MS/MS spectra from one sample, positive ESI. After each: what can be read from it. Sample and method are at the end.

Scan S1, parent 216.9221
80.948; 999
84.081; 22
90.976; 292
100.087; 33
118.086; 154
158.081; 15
Likely salt cluster ion: C2O2ClF3Na3+. Estimated probability 0.97. Elutes at 18 s.

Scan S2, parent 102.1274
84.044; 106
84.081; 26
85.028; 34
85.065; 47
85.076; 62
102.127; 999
Ion formula probably C6H16N+. Elutes at 19 s.

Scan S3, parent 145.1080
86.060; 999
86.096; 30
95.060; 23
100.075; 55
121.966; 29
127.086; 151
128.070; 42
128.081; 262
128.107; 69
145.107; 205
Likely 4-guanidinobutanamide, NC(=O)CCCN=C(N)N (C5H12N4O, [M+H]+). Estimated probability 0.85. Elutes at 21 s.
Annotated peaks: 145.107: C5H13N4O+ (precursor); 128.081: C5H10N3O+; 86.060: C4H8NO+ from *CCCC(N)=O
Ranked candidates for C5H12N4O [M+H]+: 4-guanidinobutanamide, NC(=O)CCCN=C(N)N: 0.85; 4-(hydrazinylmethylideneamino)butanamide, NN=CNCCCC(N)=O: 0.04; none of these: 0.11

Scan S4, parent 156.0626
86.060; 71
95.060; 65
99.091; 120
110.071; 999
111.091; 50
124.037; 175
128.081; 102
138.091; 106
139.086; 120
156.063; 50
Ion formula probably C5H11NNaO3+. This ion alone may not settle the call. Elutes at 22 s.

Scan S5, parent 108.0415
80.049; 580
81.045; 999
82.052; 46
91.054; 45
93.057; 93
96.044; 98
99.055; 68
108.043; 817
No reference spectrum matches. No confident formula. Elutes at 22 s.

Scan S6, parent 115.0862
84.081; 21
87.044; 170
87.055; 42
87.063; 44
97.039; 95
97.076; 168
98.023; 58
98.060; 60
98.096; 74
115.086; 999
C5H11N2O+; most likely C5H10N2O as [M+H]+. No structure assigned. Elutes at 22 s.

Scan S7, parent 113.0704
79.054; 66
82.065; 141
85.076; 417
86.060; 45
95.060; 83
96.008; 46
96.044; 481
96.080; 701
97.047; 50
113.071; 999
C5H9N2O+; most likely C5H8N2O as [M+H]+. No structure assigned. Estimated probability 0.89. Elutes at 23 s.
Annotated peaks: 113.071: C5H9N2O+ (precursor); 96.044: C5H6NO+; 95.060: C5H7N2+; 86.060: C4H8NO+; 85.076: C4H9N2+
Ranked candidates for C5H8N2O [M+H]+: 5-imino-1-methylpyrrolidin-2-one, CN1C(=N)CCC1=O: 0.04; 3-iminopiperidin-2-one, N=C1CCCNC1=O: 0.04; 6-Methyl-2,3,4,5-tetrahydropyridazin-3-one, CC1=NNC(=O)CC1: 0.03; none of these: 0.89

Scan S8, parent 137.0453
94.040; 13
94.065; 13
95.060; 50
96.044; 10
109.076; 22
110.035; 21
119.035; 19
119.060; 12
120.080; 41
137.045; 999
Composition C5H5N4O+; not identified further. Elutes at 23 s.

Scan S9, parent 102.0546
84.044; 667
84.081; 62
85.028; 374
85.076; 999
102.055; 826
C4H8NO2+; most likely C4H7NO2 as [M+H]+. No structure assigned. Estimated probability 0.92. Elutes at 23 s.
Annotated peaks: 102.055: C4H8NO2+ (precursor); 85.028: C4H5O2+; 84.044: C4H6NO+
Ranked candidates: 4-aminobut-2-enoic acid, NCC=CC(=O)O as [M+H]+: 0.08; .gamma.-Amino-.beta.-hydroxybutyric acid, NCC(O)CC(=O)O as [M+H-H2O]+: 0.06; 2-aminocyclopropane-1-carboxylic acid, NC1CC1C(=O)O as [M+H]+: 0.04; none of these: 0.82

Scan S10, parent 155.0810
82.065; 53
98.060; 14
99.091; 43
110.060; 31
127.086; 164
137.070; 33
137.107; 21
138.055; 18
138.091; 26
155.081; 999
[M+H]+ of C7H10N2O2; probably Cyclo-prolylglycine, O=C1NCC(=O)N2CCCC12 or a near isomer. Estimated probability 0.82. Elutes at 26 s.
Annotated peaks: 155.081: C7H11N2O2+ (precursor); 138.055: C7H8NO2+; 137.070: C7H9N2O+; 127.086: C6H11N2O+; 110.060: C6H8NO+; 99.091: C5H11N2+; 98.060: C5H8NO+; 82.065: C5H8N+
Ranked candidates for C7H10N2O2 [M+H]+: Cyclo-prolylglycine, O=C1NCC(=O)N2CCCC12: 0.82; none of these: 0.18

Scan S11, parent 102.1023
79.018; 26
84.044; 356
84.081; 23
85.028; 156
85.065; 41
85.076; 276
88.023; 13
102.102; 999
C4H12N3+; most likely C4H11N3 as [M+H]+. No structure assigned. Elutes at 26 s.

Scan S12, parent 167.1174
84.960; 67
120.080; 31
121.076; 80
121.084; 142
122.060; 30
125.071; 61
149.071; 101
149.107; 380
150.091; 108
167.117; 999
C9H15N2O+; most likely C9H14N2O as [M+H]+. No structure assigned. Estimated probability 0.81. Elutes at 27 s.
Annotated peaks: 167.117: C9H15N2O+ (precursor); 150.091: C9H12NO+; 149.107: C9H13N2+; 125.071: C6H9N2O+; 122.060: C7H8NO+; 121.076: C7H9N2+; 120.080: C8H10N+

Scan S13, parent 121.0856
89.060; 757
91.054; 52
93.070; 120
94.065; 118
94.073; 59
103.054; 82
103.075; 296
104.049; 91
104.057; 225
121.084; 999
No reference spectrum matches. Formula candidates: C5H13O3+ (score 0.79, explains 34%). Top candidate: [M+H]+ of C5H12O3. Under C5H13O3+: assigned ions: 103.075 C5H11O2+, 89.060 C4H9O2+. Losses from the precursor: H2O to 103.075, CH4O to 89.060. Elutes at 28 s.

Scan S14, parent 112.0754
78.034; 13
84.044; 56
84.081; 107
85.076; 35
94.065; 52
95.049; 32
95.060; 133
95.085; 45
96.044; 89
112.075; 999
Composition C6H10NO+; not identified further. Estimated probability 0.99. Elutes at 28 s.
Annotated peaks: 112.075: C6H10NO+ (precursor); 96.044: C5H6NO+; 95.049: C6H7O+; 94.065: C6H8N+; 84.081: C5H10N+; 84.044: C4H6NO+; 78.034: C5H4N+

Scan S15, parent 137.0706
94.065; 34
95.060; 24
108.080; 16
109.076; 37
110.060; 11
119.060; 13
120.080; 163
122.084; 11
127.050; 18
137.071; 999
Composition C7H9N2O+; not identified further. Elutes at 30 s.

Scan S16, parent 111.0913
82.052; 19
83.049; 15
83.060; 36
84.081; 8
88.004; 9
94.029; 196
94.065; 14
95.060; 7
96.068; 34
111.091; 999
Composition C6H11N2+; not identified further. Elutes at 30 s.

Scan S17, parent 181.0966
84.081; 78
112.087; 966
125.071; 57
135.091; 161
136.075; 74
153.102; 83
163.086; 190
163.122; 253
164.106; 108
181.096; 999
Composition C9H13N2O2+; not identified further. Elutes at 31 s.

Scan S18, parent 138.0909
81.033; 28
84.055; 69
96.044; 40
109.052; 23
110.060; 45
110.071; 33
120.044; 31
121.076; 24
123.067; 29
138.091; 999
C8H12NO+; most likely C8H11NO as [M+H]+. No structure assigned. Estimated probability 0.95. Elutes at 35 s.
Annotated peaks: 138.091: C8H12NO+ (precursor); 123.067: C7H9NO+•; 110.060: C6H8NO+; 109.052: C6H7NO+•; 96.044: C5H6NO+; 81.033: C5H5O+

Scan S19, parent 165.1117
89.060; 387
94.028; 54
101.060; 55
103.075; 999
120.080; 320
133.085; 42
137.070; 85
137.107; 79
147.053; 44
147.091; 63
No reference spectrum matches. No confident formula. Low-mass fragments fit 137.107 C8H13N2+, 120.080 C8H10N+, 103.075 C5H11O2+, 89.060 C4H9O2+. Possible markers: 120.080 (phenylalanine immonium), 89.060 (polyethylene glycol unit). Elutes at 38 s.

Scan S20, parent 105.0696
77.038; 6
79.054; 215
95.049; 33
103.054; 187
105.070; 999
Composition C8H9+; not identified further. Elutes at 39 s.

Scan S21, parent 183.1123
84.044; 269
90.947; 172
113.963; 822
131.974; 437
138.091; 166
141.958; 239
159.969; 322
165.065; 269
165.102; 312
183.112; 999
Composition C9H15N2O2+; not identified further. This scan alone may not settle the call. Elutes at 39 s.

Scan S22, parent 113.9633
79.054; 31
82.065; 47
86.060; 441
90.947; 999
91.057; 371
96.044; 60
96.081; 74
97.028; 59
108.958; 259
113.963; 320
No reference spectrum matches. No confident formula. Elutes at 40 s.

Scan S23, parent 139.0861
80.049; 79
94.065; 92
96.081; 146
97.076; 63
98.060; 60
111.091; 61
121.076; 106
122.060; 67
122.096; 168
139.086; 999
Composition C7H11N2O+; not identified further. Estimated probability 1.00. Elutes at 41 s.
Annotated peaks: 139.086: C7H11N2O+ (precursor); 122.060: C7H8NO+; 121.076: C7H9N2+; 111.091: C6H11N2+; 98.060: C5H8NO+; 97.076: C5H9N2+; 96.081: C6H10N+; 94.065: C6H8N+; 80.049: C5H6N+

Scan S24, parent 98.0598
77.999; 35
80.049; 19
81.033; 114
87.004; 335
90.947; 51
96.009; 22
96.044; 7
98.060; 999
Composition C5H8NO+; not identified further. Elutes at 41 s.

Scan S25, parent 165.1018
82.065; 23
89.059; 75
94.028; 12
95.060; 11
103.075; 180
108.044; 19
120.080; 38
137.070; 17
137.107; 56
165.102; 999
Ion formula probably C9H13N2O+. Elutes at 42 s.

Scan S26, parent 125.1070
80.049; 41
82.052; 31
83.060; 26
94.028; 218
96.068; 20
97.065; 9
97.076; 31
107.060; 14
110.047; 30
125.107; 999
Composition C7H13N2+; not identified further. Elutes at 46 s.

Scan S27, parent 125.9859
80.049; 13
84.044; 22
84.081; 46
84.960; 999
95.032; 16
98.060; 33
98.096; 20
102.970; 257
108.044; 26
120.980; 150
Likely calcium adduct ion: CaC3H4NO2+. Estimated probability 0.65. Elutes at 47 s.

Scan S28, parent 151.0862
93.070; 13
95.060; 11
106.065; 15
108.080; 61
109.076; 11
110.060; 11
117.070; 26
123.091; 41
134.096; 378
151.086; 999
C8H11N2O+; most likely C8H10N2O as [M+H]+. No structure assigned. Elutes at 51 s.

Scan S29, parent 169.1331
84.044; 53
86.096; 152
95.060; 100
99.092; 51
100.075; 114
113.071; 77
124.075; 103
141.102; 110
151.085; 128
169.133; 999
C9H17N2O+; most likely C9H16N2O as [M+H]+. No structure assigned. Estimated probability 0.78. Elutes at 55 s.
Annotated peaks: 169.133: C9H17N2O+ (precursor); 141.102: C7H13N2O+; 124.075: C7H10NO+; 113.071: C5H9N2O+; 100.075: C5H10NO+; 99.092: C5H11N2+; 95.060: C5H7N2+; 86.096: C5H12N+; 84.044: C4H6NO+

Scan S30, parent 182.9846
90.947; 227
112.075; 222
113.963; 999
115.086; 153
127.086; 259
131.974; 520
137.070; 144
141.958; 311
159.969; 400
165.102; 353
Likely iron adduct ion: FeC5H7N2O2+. Estimated probability 0.91. Elutes at 57 s.

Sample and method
Source: Homo sapiens
Mass spectrometer: Q Exactive
Study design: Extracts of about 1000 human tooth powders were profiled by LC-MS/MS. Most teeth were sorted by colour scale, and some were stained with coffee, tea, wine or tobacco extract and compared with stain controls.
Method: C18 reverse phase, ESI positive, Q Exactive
Clinical group: no disease reported
Extract: methanol-water (1:1)
Material: tooth powder
Project: phase2 1000 teeth
